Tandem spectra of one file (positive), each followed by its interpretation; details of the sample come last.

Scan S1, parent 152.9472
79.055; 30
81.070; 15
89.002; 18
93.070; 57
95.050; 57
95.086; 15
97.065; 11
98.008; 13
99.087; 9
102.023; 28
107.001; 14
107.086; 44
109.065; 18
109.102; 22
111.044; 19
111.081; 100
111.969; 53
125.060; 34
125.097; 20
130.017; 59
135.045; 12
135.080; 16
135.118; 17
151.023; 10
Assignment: No formula scored well. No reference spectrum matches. tR 6.5 min.

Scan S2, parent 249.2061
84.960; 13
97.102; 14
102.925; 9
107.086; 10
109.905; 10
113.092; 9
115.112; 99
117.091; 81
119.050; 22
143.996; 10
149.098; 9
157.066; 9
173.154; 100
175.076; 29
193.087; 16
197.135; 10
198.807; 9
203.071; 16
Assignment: C13H29O4+; most likely C13H28O4 as [M+H]+. No structure assigned. This scan alone may not settle the call. Confidence 0.75. tR 8.0 min.
Peak formulas, by exact mass: 173.154 C10H21O2+ loss of C3H8O2 | 117.091 C6H13O2+ loss of C7H16O2 | 115.112 C7H15O+ loss of C6H14O3 | 107.086 C8H11+ loss of C5H18O4 | 97.102 C7H13+ loss of C6H16O4

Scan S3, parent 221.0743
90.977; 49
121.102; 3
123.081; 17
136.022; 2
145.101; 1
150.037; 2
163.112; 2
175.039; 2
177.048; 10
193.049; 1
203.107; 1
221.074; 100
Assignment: Tentative composition C11H13N2OS+. This spectrum alone may not be enough to confirm it. tR 6.8 min.

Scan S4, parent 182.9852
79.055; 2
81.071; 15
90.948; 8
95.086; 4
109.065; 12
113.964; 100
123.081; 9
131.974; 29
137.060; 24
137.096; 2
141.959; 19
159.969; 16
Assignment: No formula scored well. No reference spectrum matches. tR 5.9 min.

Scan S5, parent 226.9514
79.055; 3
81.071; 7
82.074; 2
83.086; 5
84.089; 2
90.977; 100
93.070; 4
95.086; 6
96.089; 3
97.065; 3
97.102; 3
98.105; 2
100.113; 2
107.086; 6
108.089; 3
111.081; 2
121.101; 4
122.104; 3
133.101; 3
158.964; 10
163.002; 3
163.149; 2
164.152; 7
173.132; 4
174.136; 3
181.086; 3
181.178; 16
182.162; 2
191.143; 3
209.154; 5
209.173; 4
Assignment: Reads as salt cluster ion (C3HO4F3Na3+). Confidence 0.97. tR 7.3 min.

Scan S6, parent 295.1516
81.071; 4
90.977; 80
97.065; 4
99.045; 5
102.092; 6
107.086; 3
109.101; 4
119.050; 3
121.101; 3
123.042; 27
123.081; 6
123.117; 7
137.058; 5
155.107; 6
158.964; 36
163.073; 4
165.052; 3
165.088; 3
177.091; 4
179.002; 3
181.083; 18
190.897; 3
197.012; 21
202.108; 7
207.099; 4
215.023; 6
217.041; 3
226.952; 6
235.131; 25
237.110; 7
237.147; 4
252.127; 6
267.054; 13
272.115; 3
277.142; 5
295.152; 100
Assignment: Losses from the precursor: C2H4O2 to 235.131. Fragments with one fitting formula: 155.107 C9H15O2+, 123.117 C9H15+, 123.081 C8H11O+, 102.092 C5H12NO+, 99.045 C5H7O2+, 81.071 C6H9+. No formula scored well. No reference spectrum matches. tR 5.6 min.

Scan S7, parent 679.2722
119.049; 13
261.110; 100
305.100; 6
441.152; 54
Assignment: Tentative formulas, best first: C35H44NaO12+ (score 0.48, explains 96%). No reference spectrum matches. tR 7.5 min.

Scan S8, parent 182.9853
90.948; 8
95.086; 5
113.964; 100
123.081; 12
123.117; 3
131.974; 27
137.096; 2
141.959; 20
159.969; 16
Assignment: Likely inorganic or metal-containing ion. This scan alone may not settle the call. Confidence 0.78. tR 6.6 min.

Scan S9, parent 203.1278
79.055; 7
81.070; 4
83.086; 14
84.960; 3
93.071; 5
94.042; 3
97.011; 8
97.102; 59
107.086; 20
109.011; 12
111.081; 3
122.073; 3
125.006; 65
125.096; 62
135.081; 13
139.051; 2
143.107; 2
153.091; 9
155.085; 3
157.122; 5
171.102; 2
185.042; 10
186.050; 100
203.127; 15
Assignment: The ion is C10H19O4+. This scan alone may not settle the call. tR 7.0 min.

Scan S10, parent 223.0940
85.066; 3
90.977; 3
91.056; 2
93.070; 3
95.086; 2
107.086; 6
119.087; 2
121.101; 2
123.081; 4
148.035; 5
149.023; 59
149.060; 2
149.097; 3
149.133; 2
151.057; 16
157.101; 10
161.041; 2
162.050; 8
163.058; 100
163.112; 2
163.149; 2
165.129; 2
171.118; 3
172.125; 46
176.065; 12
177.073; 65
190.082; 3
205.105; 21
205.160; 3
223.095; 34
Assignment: The ion is C10H16NaO4+. Another ion of the same compound would help confirm this. Some main peaks are unassigned, so the spectrum may be mixed. tR 7.8 min.

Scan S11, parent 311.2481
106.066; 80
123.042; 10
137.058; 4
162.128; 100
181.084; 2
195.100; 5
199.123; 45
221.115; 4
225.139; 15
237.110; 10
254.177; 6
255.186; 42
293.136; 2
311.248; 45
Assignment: [M+H]+ of C21H30N2; best candidate, uncertain: N-butan-2-yl-4-[[4-(butan-2-ylamino)phenyl]methyl]aniline, CCC(C)Nc1ccc(Cc2ccc(NC(C)CC)cc2)cc1. Class: Benzene and substituted derivatives. Confidence 0.68. tR 5.5 min.
Peak formulas, by exact mass: 311.248 C21H31N2+ (precursor) | 255.186 C17H23N2+ loss of C4H8 | 225.139 C15H17N2+ loss of C6H14 | 199.123 C13H15N2+ loss of C8H16 | 162.128 C11H16N+ loss of C10H15N | 106.066 C7H8N+
Chance of each structure for C21H30N2 [M+H]+: N-butan-2-yl-4-[[4-(butan-2-ylamino)phenyl]methyl]aniline, CCC(C)Nc1ccc(Cc2ccc(NC(C)CC)cc2)cc1: 0.68 | 4-[(4-amino-3-butan-2-ylphenyl)methyl]-2-butan-2-ylaniline, CCC(C)c1cc(Cc2ccc(N)c(C(C)CC)c2)ccc1N: 0.04 | not listed: 0.28

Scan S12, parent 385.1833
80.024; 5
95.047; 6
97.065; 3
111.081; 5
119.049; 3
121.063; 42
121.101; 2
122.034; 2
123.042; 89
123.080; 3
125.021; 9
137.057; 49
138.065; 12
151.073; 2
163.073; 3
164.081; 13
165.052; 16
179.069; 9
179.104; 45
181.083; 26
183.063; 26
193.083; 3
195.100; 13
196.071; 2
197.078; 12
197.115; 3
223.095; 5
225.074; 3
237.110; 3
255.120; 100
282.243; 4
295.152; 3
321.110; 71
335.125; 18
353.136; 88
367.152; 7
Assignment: C17H30NaO8+; most likely C17H30O8 as [M+Na]+. No structure assigned. Another ion of the same compound would help confirm this. Confidence 0.82. tR 7.6 min.
Peak formulas, by exact mass: 255.120 C11H20NaO5+ loss of C6H10O3 | 223.095 C10H16NaO4+ loss of C7H14O4 | 197.078 C8H14NaO4+ loss of C9H16O4 | 195.100 C9H16NaO3+ loss of C8H14O5 | 183.063 C7H12NaO4+ | 181.083 C8H14NaO3+ | 179.104 C9H16NaO2+ | 165.052 C7H10NaO3+ | 137.057 C6H10NaO2+ | 125.021 C4H6NaO3+ | 123.042 C5H8NaO2+ | 121.063 C6H10NaO+ | 111.081 C7H11O+ | 95.047 C4H8NaO+

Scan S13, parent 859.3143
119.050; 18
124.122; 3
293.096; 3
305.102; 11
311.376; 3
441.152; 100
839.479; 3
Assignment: Tentative composition C44H52NaO16+. Another ion of the same compound would help confirm this. Confidence 0.62. tR 7.5 min.
Peak formulas, by exact mass: 441.152 C22H26NaO8+ | 119.050 C8H7O+

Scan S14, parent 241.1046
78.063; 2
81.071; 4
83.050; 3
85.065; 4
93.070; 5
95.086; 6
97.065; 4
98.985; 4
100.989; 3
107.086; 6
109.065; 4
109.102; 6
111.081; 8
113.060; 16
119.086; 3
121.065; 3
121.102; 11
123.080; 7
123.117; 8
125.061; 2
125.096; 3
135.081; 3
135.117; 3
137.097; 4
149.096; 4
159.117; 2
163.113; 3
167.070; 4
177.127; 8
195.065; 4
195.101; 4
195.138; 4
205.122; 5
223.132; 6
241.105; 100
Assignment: Fragments with one fitting formula: 113.060 C6H9O2+, 111.081 C7H11O+, 109.102 C8H13+, 97.065 C6H9O+, 95.086 C7H11+, 85.065 C5H9O+, 81.071 C6H9+. Tentative formulas, best first: C10H18NaO5+ (score 0.10, explains 76%). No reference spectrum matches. tR 6.1 min.

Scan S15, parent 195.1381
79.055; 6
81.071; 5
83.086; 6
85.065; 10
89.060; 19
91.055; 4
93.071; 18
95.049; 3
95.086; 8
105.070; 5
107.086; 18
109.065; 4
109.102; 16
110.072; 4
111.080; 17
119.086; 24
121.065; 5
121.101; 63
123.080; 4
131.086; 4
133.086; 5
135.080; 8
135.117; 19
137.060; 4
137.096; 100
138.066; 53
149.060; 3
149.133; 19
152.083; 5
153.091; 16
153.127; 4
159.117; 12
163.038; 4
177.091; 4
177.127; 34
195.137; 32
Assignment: C12H19O2+; most likely C12H18O2 as [M+H]+. No structure assigned. Confidence 0.87. tR 6.6 min.
Peak formulas, by exact mass: 195.137 C12H19O2+ (precursor) | 177.127 C12H17O+ loss of H2O | 159.117 C12H15+ loss of 2 H2O | 153.127 C10H17O+ loss of C2H2O | 153.091 C9H13O2+ loss of C3H6 | 149.133 C11H17+ loss of CH2O2 | 137.096 C9H13O+ loss of C3H6O | 137.060 C8H9O2+ loss of C4H10 | 135.117 C10H15+ loss of C2H4O2 | 135.080 C9H11O+ loss of C3H8O | 121.101 C9H13+ loss of C3H6O2 | 121.065 C8H9O+ loss of C4H10O | 119.086 C9H11+ loss of C3H8O2 | 111.080 C7H11O+ loss of C5H8O | 109.102 C8H13+ loss of C4H6O2 | 107.086 C8H11+ loss of C4H8O2 | 105.070 C8H9+ loss of C4H10O2 | 95.086 C7H11+ loss of C5H8O2 | 93.071 C7H9+ loss of C5H10O2 | 85.065 C5H9O+ loss of C7H10O | 83.086 C6H11+ loss of C6H8O2 | 81.071 C6H9+ loss of C6H10O2 | 79.055 C6H7+ loss of C6H12O2

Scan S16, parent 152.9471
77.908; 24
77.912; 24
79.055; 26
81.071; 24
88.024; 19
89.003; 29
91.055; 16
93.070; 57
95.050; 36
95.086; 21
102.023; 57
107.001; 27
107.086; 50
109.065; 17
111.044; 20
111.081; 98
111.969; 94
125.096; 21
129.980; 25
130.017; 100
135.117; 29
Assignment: No formula scored well. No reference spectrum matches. tR 7.7 min.

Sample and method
Acquired on: Q Exactive
Method: positive mode
Run type: blank
Title: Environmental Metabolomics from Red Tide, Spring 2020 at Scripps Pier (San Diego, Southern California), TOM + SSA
